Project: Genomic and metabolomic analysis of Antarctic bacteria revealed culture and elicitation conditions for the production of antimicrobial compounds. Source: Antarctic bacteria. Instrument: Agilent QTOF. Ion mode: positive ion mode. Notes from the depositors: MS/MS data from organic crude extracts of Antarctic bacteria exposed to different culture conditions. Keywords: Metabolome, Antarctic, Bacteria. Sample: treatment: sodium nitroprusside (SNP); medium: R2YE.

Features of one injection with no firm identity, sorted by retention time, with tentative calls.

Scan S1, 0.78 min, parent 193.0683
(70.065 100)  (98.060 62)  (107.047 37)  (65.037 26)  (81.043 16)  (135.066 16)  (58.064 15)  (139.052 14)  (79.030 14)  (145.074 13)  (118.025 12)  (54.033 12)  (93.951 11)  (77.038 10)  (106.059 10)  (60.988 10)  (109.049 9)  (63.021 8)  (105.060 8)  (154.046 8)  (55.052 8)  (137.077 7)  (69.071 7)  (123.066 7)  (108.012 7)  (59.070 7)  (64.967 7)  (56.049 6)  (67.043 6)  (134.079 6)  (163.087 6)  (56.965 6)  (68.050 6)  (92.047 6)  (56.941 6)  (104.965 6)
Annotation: Ranked ion formulas (unconfirmed): C6H8F3N4+ (score 0.90, explains 63%). The first would be C6H7F3N4 as [M+H]+. If C6H8F3N4+: main product ions: 123.066 C5H7N4+, 79.030 C4H3N2+, 70.065 C4H8N+, 68.050 C4H6N+, 58.064 C3H8N+, 56.049 C3H6N+, 54.033 C3H4N+. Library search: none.

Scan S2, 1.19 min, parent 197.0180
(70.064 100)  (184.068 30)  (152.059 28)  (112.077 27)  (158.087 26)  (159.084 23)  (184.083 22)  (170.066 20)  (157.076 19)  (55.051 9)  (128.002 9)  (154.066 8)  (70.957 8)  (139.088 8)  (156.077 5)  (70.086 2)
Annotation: No formula scored well. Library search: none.

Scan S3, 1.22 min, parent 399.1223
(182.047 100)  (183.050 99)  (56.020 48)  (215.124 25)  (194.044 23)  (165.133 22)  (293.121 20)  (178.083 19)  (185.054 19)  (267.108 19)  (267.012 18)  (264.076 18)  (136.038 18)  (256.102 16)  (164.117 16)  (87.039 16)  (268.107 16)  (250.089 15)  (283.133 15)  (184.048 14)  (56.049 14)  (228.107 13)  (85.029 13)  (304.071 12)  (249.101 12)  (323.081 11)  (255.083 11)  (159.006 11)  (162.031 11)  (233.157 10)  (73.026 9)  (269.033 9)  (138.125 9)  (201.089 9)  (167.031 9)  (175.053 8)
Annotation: By mass alone: 85.029 C4H5O2+, 56.049 C3H6N+. No formula scored well. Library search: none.

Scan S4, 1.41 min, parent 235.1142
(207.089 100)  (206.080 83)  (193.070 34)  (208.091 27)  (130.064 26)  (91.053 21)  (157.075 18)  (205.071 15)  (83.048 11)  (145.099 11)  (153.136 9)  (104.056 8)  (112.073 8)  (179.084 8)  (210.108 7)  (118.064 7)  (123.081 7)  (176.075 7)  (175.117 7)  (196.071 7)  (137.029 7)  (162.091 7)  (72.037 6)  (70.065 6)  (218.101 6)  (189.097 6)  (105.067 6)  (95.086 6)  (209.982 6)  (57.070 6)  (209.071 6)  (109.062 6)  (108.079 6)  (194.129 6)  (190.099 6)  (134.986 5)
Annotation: By mass alone: 95.086 C7H11+, 70.065 C4H8N+, 57.070 C4H9+. No formula scored well. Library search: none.

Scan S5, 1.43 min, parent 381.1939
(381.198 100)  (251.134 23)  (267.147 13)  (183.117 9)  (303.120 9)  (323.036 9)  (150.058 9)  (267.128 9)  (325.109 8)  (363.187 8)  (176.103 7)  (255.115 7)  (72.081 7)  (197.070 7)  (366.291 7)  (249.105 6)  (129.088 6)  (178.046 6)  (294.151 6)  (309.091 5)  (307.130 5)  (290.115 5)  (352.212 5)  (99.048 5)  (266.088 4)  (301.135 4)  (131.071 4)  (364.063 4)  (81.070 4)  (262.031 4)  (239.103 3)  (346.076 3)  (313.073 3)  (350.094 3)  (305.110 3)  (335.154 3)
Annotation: Neutral losses: C2H6O to 335.154. By mass alone: 81.070 C6H9+, 72.081 C4H10N+. No formula scored well. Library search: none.

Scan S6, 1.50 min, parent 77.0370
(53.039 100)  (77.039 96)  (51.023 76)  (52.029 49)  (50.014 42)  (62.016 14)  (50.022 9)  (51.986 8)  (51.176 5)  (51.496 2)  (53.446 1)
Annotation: Ion formula probably C6H5+.
Assigned peaks: 77.039 C6H5+ precursor; 51.023 C4H3+

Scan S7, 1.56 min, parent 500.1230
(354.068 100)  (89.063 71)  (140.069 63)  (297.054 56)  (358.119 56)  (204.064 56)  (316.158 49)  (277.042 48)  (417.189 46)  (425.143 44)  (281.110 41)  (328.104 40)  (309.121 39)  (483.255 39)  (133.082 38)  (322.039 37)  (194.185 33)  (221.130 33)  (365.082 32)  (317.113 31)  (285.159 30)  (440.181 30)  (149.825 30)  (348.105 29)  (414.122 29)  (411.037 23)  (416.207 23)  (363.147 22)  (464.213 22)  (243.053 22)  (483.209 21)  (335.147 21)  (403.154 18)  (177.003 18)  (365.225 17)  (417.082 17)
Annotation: Neutral losses: C3H2O3 to 414.122, C6H10O4 to 354.068. No formula scored well. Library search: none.

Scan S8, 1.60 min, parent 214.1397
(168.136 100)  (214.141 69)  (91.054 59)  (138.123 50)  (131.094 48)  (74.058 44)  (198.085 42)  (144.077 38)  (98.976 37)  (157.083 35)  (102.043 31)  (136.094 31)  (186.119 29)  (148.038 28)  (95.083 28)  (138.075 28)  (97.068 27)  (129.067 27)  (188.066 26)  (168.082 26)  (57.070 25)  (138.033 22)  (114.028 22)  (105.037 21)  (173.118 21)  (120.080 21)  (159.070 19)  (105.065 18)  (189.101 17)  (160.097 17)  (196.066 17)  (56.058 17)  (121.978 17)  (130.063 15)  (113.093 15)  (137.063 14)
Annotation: Neutral losses: C6H6 to 136.094. By mass alone: 74.058 C3H8NO+, 57.070 C4H9+. No formula scored well. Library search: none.

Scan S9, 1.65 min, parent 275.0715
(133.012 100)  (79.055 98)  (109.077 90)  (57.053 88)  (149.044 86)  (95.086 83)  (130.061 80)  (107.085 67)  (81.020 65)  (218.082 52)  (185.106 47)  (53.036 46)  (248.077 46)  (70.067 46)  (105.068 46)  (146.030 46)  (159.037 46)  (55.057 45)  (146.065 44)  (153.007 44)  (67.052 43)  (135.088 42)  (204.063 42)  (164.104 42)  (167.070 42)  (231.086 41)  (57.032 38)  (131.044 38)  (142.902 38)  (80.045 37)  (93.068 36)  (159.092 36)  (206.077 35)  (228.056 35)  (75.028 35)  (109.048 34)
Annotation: Neutral losses: C5H7NO3 to 146.030. By mass alone: 107.085 C8H11+, 95.086 C7H11+, 79.055 C6H7+, 57.032 C3H5O+. No formula scored well. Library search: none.

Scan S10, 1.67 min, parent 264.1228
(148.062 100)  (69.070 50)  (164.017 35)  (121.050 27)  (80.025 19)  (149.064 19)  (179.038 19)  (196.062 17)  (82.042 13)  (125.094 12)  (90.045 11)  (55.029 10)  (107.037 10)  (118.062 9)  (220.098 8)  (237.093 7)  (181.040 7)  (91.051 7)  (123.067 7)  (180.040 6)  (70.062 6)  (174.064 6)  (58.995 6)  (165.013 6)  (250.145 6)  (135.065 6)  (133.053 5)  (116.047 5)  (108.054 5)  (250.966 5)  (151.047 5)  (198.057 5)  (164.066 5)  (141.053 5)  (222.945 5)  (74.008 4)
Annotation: Neutral losses: C5H8 to 196.062. By mass alone: 69.070 C5H9+, 55.029 C2H3N2+. No formula scored well. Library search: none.

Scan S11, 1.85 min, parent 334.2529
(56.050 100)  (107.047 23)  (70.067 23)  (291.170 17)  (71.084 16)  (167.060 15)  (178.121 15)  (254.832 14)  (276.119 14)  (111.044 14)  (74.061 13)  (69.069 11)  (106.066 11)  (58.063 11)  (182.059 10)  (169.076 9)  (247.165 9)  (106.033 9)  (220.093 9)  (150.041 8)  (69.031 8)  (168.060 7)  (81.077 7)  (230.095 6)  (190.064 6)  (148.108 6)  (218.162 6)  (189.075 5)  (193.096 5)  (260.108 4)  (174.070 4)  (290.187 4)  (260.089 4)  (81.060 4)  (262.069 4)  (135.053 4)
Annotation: By mass alone: 74.061 C3H8NO+, 71.084 C5H11+, 69.069 C5H9+, 56.050 C3H6N+. Ranked ion formulas (unconfirmed): C24H32N+ (score 0.15, explains 26%). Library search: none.

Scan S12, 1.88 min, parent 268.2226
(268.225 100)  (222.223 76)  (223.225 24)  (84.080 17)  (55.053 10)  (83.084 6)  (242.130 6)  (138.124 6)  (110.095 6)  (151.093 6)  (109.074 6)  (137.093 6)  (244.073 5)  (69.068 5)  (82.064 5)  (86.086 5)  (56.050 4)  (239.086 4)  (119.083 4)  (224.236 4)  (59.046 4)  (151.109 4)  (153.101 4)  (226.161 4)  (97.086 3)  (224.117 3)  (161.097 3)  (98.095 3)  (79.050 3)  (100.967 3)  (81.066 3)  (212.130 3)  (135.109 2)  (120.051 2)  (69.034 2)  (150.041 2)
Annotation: By mass alone: 69.068 C5H9+, 56.050 C3H6N+, 55.053 C4H7+. No formula scored well. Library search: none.

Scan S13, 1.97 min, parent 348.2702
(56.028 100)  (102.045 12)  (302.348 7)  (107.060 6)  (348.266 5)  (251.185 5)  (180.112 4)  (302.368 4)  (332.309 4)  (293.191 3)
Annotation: Ion formula probably C18H38NO5+. Another ion of the same compound would help confirm this.

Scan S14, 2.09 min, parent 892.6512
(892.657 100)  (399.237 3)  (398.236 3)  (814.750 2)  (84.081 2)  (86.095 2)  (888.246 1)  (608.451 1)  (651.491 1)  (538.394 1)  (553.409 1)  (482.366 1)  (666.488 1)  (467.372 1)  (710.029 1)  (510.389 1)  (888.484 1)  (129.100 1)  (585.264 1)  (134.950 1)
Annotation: By mass alone: 86.095 C5H12N+, 84.081 C5H10N+. Commonly read as 86.095 (leucine or isoleucine immonium), 84.081 (lysine or pipecolate immonium), though other structures fit. No formula scored well. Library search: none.

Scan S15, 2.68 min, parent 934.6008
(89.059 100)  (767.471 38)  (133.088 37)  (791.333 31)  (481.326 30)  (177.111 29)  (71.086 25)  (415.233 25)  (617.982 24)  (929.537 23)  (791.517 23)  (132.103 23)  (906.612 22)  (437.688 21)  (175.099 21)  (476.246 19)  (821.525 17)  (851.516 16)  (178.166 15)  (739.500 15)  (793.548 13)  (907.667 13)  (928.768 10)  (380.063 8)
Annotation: Neutral losses: CO to 906.612. By mass alone: 132.103 C6H14NO2+, 89.059 C4H9O2+, 71.086 C5H11+. Commonly read as 89.059 (polyethylene glycol unit), though other structures fit. No formula scored well. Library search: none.

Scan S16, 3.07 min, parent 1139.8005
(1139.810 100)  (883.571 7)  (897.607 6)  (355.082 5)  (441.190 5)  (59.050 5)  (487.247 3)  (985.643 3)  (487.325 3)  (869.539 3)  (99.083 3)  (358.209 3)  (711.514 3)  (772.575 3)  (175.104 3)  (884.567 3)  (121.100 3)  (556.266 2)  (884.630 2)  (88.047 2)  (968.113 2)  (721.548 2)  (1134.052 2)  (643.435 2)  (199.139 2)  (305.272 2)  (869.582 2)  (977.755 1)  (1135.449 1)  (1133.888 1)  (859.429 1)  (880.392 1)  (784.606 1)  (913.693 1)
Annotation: Neutral losses: C6H10O5 to 977.755. By mass alone: 59.050 C3H7O+. No formula scored well. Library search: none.

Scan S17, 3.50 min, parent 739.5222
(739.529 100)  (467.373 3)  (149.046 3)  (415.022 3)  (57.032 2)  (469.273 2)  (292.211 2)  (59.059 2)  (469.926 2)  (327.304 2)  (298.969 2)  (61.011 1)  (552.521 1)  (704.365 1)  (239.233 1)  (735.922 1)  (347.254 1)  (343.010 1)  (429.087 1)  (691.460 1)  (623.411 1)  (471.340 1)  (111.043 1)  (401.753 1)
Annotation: By mass alone: 59.059 C2H7N2+, 57.032 C3H5O+. No formula scored well. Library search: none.
